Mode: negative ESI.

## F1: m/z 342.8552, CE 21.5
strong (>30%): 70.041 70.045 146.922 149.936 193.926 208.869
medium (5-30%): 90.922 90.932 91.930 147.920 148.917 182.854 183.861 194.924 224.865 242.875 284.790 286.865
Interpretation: Reads as inorganic or metal-containing ion. (p = 0.80). Retention time: 40.6 min.

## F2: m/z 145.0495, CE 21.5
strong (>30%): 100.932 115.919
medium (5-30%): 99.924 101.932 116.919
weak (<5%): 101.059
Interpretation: Reads as inorganic or metal-containing ion. (p = 0.80) The spectrum may be mixed. Retention time: 40.6 min.

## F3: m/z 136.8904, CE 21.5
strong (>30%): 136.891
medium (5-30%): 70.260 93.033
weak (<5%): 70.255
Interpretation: Reads as inorganic or metal-containing ion. A better scan would help confirm this. (p = 0.78). Retention time: 40.6 min.

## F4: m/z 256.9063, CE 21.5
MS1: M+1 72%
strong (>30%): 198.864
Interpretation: Reads as inorganic or metal-containing ion. A better scan would help confirm this. (p = 0.78). Retention time: 40.6 min.

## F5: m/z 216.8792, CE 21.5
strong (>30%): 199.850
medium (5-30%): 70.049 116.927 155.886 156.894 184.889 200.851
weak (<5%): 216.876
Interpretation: Reads as inorganic or metal-containing ion. (p = 0.80) The spectrum may be mixed. Retention time: 40.6 min.

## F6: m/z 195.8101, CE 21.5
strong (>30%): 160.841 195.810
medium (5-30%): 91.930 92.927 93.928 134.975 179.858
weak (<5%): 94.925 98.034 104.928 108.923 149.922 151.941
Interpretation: Reads as inorganic or metal-containing ion. (p = 0.80). Retention time: 40.6 min.

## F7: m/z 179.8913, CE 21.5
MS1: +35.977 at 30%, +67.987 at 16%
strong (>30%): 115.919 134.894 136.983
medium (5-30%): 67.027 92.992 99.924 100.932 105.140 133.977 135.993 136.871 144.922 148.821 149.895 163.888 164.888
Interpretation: Reads as inorganic or metal-containing ion. (p = 0.80). Retention time: 40.6 min.

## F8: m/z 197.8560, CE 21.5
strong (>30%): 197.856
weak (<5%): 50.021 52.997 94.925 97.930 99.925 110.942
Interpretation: Reads as inorganic or metal-containing ion. (p = 0.65). Retention time: 40.6 min.

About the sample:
Species: Solanum lycopersicum
Instrument: Thermo Q Exactive Plus Orbitrap
Method: C30 reversed phase, negative mode
Strain: Moneymaker
Material: roots
Treatment: hypoxia (48 h waterlogging)
Extract: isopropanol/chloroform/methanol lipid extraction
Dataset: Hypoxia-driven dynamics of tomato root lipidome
